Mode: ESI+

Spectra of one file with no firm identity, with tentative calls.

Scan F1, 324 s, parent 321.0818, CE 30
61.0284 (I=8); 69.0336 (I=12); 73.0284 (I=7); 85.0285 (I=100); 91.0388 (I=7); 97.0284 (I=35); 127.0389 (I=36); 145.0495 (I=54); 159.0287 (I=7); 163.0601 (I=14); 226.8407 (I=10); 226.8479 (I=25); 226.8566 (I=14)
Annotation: [M+H-H2O]+ of C12H18O11; a weak lead is ascorbyl glucoside, O=C1OC(C(O)CO)C(O)=C1OC1OC(CO)C(O)C(O)C1O or something close to it. Confidence 0.51.
Structure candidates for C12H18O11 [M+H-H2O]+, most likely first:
- ascorbyl glucoside, O=C1OC(C(O)CO)C(O)=C1OC1OC(CO)C(O)C(O)C1O 0.17
- O=C(O)C1=CC(O)C(O)C(OC2C(O)C(O)OC(CO)C2O)O1 (in silico) 0.03
- something else 0.80
Assigned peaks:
- 163.0601 = C6H11O5+
- 159.0287 = C6H7O5+
- 145.0495 = C6H9O4+
- 127.0389 = C6H7O3+
- 97.0284 = C5H5O2+
- 91.0388 = C3H7O3+
- 85.0285 = C4H5O2+
- 73.0284 = C3H5O2+
- 69.0336 = C4H5O+
- 61.0284 = C2H5O2+

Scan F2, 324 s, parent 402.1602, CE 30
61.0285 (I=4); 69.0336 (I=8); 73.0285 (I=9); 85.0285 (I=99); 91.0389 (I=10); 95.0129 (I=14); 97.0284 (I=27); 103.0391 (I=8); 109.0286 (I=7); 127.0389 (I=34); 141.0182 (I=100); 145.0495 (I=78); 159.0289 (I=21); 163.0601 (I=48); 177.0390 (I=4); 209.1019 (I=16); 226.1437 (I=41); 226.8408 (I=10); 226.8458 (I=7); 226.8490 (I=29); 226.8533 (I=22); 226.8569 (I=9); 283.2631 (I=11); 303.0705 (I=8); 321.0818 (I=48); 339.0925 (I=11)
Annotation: Best ion formula, uncertain: C14H28NO12+. Class: Organooxygen compounds. Confidence 0.83.
Assigned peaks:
- 339.0925 = C12H19O11+ (C2H9NO lost)
- 321.0818 = C12H17O10+ (C2H11NO2 lost)
- 303.0705 = C12H15O9+ (C2H13NO3 lost)
- 226.1437 = C12H20NO3+
- 209.1019 = C8H17O6+
- 177.0390 = C6H9O6+
- 163.0601 = C6H11O5+
- 159.0289 = C6H7O5+
- 145.0495 = C6H9O4+
- 141.0182 = C6H5O4+
- 127.0389 = C6H7O3+
- 109.0286 = C6H5O2+
- 103.0391 = C4H7O3+
- 97.0284 = C5H5O2+
- 95.0129 = C5H3O2+
- 91.0389 = C3H7O3+
- 85.0285 = C4H5O2+
- 73.0285 = C3H5O2+
- 69.0336 = C4H5O+
- 61.0285 = C2H5O2+

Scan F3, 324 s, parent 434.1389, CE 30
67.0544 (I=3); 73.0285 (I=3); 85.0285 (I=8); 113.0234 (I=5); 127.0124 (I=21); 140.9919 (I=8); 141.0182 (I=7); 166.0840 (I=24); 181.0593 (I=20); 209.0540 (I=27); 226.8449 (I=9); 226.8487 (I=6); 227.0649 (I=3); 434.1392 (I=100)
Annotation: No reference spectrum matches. No confident formula. Low-mass fragments fit 141.0182 C6H5O4+, 113.0234 C5H5O3+, 85.0285 C4H5O2+, 73.0285 C3H5O2+, 67.0544 C5H7+.

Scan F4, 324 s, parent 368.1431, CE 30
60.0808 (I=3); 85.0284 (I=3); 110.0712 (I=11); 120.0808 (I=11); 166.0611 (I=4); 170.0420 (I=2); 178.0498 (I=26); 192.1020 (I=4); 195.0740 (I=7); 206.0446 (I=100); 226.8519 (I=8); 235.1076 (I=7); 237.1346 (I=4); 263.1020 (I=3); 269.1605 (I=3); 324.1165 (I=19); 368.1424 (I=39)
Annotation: Likely Thr-Pro-Glu, CC(O)C(N)C(=O)N1CCCC1C(=O)NC(CCC(=O)O)C(=O)O or a close isomer (C14H23N3O7, [M+Na]+). Class: Polypeptides. Another ion of the same compound would help confirm this. Confidence 0.75.
Assigned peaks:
- 368.1424 = C14H23N3NaO7+ (precursor)
- 324.1165 = C12H19N3NaO6+ (C2H4O lost)
- 235.1076 = C12H15N2O3+
- 195.0740 = C7H12N2NaO3+
- 192.1020 = C11H14NO2+
- 178.0498 = C9H8NO3+
- 166.0611 = C7H8N3O2+
- 120.0808 = C8H10N+
- 110.0712 = C5H8N3+

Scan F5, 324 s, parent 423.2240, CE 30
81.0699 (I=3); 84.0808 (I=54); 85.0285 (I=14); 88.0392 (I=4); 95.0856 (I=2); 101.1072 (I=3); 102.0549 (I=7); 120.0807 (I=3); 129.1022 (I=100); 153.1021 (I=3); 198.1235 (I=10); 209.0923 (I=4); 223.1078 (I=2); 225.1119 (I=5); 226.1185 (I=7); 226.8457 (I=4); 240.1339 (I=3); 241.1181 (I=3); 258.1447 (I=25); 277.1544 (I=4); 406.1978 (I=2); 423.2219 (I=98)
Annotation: [M+H]+ of C20H30N4O6; a weak lead is Glu-Lys-Phe, NCCCCC(NC(=O)C(N)CCC(=O)O)C(=O)NC(Cc1ccccc1)C(=O)O or something close to it. Class: Polypeptides. Confidence 0.70.
Structure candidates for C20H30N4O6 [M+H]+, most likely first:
- Glu-Lys-Phe, NCCCCC(NC(=O)C(N)CCC(=O)O)C(=O)NC(Cc1ccccc1)C(=O)O 0.70
- something else 0.30
Assigned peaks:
- 423.2219 = C20H31N4O6+ (precursor)
- 258.1447 = C11H20N3O4+
- 226.1185 = C10H16N3O3+
- 225.1119 = C12H17O4+
- 198.1235 = C9H16N3O2+
- 129.1022 = C6H13N2O+
- 102.0549 = C4H8NO2+
- 88.0392 = C3H6NO2+
- 85.0285 = C4H5O2+
- 84.0808 = C5H10N+

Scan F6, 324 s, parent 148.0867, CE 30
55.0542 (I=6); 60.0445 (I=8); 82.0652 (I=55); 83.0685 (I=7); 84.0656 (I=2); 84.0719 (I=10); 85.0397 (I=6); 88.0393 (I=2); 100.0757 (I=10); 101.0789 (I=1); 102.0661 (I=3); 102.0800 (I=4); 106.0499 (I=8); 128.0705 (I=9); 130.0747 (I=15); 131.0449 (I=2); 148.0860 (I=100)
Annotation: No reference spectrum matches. Tentative formulas, best first: C8H10N3+ (score 0.15, explains 21%). Losses from the precursor: CH2O2 + H2O to 84.0719.

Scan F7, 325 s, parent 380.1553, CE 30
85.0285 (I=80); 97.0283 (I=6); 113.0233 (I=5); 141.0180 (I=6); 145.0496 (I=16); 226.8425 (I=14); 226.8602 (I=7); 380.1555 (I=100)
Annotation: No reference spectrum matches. Tentative formulas, best first: C15H26NO10+ (score 0.64, explains 76%). Under C15H26NO10+: assigned ions: 145.0496 C6H9O4+, 141.0180 C6H5O4+, 113.0233 C5H5O3+, 97.0283 C5H5O2+, 85.0285 C4H5O2+.

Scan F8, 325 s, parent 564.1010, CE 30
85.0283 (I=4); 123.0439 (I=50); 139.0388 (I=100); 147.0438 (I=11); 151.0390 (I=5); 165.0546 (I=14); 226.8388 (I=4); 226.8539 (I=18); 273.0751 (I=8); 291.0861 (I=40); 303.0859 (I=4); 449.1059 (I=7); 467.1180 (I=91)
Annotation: Best ion formula, uncertain: C21H26NO15S+. Confidence 0.51.
Assigned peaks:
- 467.1180 = C21H23O12+ (H3NO3S lost)
- 291.0861 = C15H15O6+
- 273.0751 = C15H13O5+
- 165.0546 = C9H9O3+
- 151.0390 = C8H7O3+
- 147.0438 = C9H7O2+
- 139.0388 = C7H7O3+
- 123.0439 = C7H7O2+

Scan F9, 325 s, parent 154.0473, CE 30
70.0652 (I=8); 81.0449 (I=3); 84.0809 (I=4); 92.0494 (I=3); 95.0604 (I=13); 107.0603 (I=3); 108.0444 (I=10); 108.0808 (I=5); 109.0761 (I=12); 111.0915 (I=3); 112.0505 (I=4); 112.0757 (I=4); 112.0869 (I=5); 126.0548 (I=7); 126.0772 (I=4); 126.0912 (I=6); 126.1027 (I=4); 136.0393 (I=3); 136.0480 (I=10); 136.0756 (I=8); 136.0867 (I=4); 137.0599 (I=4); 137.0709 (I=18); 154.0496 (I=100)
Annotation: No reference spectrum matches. No confident formula. Low-mass fragments fit 112.0505 C4H6N3O+, 81.0449 C4H5N2+, 70.0652 C4H8N+.

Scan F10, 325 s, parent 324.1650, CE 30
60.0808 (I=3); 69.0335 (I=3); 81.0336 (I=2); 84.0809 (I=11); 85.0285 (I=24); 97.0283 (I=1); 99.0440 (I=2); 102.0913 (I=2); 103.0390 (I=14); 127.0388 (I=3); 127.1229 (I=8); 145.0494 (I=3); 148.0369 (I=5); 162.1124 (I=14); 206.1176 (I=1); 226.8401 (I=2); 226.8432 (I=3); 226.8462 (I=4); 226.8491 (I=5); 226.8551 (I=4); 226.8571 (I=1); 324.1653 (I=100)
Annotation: C13H26NO8+; most likely C13H25NO8 as [M+H]+. No structure assigned. A better scan would help confirm this. Confidence 0.79.
Assigned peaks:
- 324.1653 = C13H26NO8+ (precursor)
- 206.1176 = C12H16NO2+
- 162.1124 = C7H16NO3+
- 145.0494 = C6H9O4+
- 127.0388 = C6H7O3+
- 103.0390 = C4H7O3+
- 102.0913 = C5H12NO+
- 99.0440 = C5H7O2+
- 97.0283 = C5H5O2+
- 85.0285 = C4H5O2+
- 84.0809 = C5H10N+
- 81.0336 = C5H5O+
- 69.0335 = C4H5O+
- 60.0808 = C3H10N+

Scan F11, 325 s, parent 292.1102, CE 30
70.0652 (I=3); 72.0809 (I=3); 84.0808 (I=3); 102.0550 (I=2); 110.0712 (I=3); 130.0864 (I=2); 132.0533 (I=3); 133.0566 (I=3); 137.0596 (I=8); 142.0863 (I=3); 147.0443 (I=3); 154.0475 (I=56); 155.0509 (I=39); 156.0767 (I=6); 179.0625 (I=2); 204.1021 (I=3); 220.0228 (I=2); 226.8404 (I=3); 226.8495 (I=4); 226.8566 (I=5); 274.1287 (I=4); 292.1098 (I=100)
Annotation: C11H16N4NaO4+; most likely C11H16N4O4 as [M+Na]+. No structure assigned. The selected precursor is its M+1 isotope peak. Confidence 0.83.

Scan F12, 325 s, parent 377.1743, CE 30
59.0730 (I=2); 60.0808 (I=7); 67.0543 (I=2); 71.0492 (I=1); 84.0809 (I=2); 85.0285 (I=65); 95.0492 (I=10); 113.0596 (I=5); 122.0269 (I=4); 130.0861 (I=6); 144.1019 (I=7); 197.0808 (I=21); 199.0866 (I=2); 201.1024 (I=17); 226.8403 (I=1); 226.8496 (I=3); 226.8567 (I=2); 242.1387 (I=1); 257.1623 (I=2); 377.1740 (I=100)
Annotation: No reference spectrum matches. Tentative formulas, best first: C16H29N2O6S+ (score 0.14, explains 90%). Low-mass fragments fit 144.1019 C7H14NO2+, 130.0861 C6H12NO2+, 113.0596 C6H9O2+, 95.0492 C6H7O+, 85.0285 C4H5O2+, 60.0808 C3H10N+.

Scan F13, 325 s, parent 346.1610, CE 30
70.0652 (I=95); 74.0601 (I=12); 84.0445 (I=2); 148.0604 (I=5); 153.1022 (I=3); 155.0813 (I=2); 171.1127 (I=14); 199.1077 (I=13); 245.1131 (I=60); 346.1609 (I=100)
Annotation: Likely Thr-Pro-Glu, CC(O)C(N)C(=O)N1CCCC1C(=O)NC(CCC(=O)O)C(=O)O or a close isomer (C14H23N3O7, [M+H]+). Class: Polypeptides. Confidence 0.80.
Structure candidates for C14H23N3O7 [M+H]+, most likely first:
- Thr-Pro-Glu, CC(O)C(N)C(=O)N1CCCC1C(=O)NC(CCC(=O)O)C(=O)O 0.80
- something else 0.20
Assigned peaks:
- 346.1609 = C14H24N3O7+ (precursor)
- 245.1131 = C10H17N2O5+
- 199.1077 = C9H15N2O3+
- 171.1127 = C8H15N2O2+
- 148.0604 = C5H10NO4+
- 74.0601 = C3H8NO+
- 70.0652 = C4H8N+

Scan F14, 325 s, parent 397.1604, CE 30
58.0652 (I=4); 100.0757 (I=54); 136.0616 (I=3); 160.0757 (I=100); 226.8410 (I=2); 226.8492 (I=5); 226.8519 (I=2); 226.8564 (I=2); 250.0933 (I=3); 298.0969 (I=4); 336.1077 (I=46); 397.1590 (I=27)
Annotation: C18H25N2O8+; most likely C18H24N2O8 as [M+H]+. No structure assigned. Confidence 0.88.
Assigned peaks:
- 397.1590 = C18H25N2O8+ (precursor)
- 336.1077 = C16H18NO7+ (C2H7NO lost)
- 160.0757 = C10H10NO+
- 100.0757 = C5H10NO+

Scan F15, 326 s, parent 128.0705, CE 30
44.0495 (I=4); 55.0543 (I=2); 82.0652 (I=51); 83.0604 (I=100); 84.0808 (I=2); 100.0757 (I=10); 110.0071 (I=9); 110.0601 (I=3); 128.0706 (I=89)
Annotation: The ion is C6H10NO2+.
